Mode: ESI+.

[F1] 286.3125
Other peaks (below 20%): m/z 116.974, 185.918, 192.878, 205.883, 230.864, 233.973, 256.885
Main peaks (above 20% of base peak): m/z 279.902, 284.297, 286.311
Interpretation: Ion formula probably C18H40NO+. A better scan would help confirm this. RT 11.5 min.

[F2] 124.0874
Other peaks (below 20%): m/z 80.048 [C5H6N+ (CH4N2 lost)], 107.061 [C6H7N2+ (NH3 lost)], 115.970
Main peaks (above 20% of base peak): m/z 124.088 [C6H10N3+ precursor]
Interpretation: Likely formula C6H9N3 ([M+H]+, ion C6H10N3+). (p = 0.83). RT 11.3 min.
Ranked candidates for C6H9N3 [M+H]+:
0.41 benzene-1,2,4-triamine, Nc1ccc(N)c(N)c1
0.08 benzene-1,2,3-triamine, Nc1cccc(N)c1N
0.04 pyridin-3-ylmethanediamine, NC(N)c1cccnc1
0.47 something else

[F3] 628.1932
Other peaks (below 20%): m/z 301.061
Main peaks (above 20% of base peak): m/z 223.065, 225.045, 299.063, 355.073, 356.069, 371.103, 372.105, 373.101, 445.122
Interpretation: Likely siloxane background ion. (p = 0.95). RT 11.4 min.

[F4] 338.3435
Other peaks (below 20%): m/z 81.070 [C6H9+], 83.086 [C6H11+], 97.102 [C7H13+], 114.093, 128.108 [C7H14NO+], 163.153, 303.309, 321.317 [C22H41O+ (NH3 lost)], 322.319
Main peaks (above 20% of base peak): m/z 338.343 [C22H44NO+ precursor]
Interpretation: Tentatively the lipid FA 22:1 amide (C22H43NO, [M+H]+). (p = 0.57). RT 11.5 min.

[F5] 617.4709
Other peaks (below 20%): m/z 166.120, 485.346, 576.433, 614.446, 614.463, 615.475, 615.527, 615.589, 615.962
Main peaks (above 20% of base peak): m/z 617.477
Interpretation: Ion formula probably C36H66NaO6+. A better scan would help confirm this. RT 11.3 min.

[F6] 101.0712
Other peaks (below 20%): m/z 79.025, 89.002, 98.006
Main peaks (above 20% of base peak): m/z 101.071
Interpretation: Ion formula probably C4H9N2O+. A better scan would help confirm this. RT 11.5 min.

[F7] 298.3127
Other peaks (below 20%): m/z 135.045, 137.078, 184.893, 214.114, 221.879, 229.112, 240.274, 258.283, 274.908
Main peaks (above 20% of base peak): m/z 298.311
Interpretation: Ion formula probably C19H40NO+. A better scan would help confirm this. RT 11.3 min.

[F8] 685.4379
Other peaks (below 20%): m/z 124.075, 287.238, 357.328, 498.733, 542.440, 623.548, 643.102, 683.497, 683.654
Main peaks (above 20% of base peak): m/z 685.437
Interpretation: Ion formula probably C42H63NaO4P+. This ion alone may not settle the call. RT 11.3 min.

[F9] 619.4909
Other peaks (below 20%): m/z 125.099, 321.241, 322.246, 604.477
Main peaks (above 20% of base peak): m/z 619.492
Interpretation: Ion formula probably C36H68NaO6+. A better scan would help confirm this. (p = 0.80). RT 11.6 min.

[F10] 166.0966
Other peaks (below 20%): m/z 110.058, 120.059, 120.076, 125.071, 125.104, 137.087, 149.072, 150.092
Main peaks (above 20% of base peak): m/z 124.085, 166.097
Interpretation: Ion formula probably C8H12N3O+. A better scan would help confirm this. RT 11.3 min.

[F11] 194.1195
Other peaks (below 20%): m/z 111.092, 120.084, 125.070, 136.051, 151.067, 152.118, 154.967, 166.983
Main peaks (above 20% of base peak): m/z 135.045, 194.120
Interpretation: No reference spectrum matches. Formula candidates: C11H16NO2+ 0.18. Losses from the precursor: C3H9N to 135.045. RT 11.3 min.

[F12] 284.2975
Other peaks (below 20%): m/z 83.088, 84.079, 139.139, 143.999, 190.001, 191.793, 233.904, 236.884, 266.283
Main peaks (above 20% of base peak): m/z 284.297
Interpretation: Ion formula probably C18H38NO+. A better scan would help confirm this. RT 11.6 min.

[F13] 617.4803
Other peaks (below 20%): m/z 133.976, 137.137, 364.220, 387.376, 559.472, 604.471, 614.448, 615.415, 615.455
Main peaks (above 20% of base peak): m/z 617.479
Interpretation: Ion formula probably C36H66NaO6+. A better scan would help confirm this. RT 11.3 min.

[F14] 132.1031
Other peaks (below 20%): m/z 87.102, 97.009, 120.031
Main peaks (above 20% of base peak): m/z 86.096 [C5H12N+ (CH2O2 lost)], 132.103 [C6H14NO2+ precursor]
Interpretation: Likely formula C6H13NO2 ([M+H]+, ion C6H14NO2+). Class: Carboxylic acids and derivatives. A better scan would help confirm this. (p = 0.85). RT 11.3 min.
Ranked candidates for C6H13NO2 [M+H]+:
0.25 Leucine, CC(C)CC(N)C(=O)O
0.75 something else

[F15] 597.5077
Other peaks (below 20%): m/z 111.121, 151.149 [C11H19+], 157.124, 217.205, 253.218 [C16H29O2+], 281.250 [C18H33O2+], 300.267, 597.509 [C36H69O6+ precursor]
Main peaks (above 20% of base peak): m/z 124.085, 299.260 [C18H35O3+]
Interpretation: Ion formula probably C36H69O6+. A better scan would help confirm this. (p = 0.80). RT 11.7 min.

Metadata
Source: Mus musculus
Mass spectrometer: maXis
Preparation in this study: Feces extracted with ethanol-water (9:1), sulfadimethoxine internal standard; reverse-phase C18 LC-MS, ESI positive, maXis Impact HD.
Antibiotics: none
Method: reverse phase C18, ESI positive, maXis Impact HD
Material: feces
Treatment: normal chow diet
Time: 6 months
Strain: C57Bl/6
Health: obese, CD8KO
Genotype: Cd8a knockout
Extract: ethanol-water (9:1)
Data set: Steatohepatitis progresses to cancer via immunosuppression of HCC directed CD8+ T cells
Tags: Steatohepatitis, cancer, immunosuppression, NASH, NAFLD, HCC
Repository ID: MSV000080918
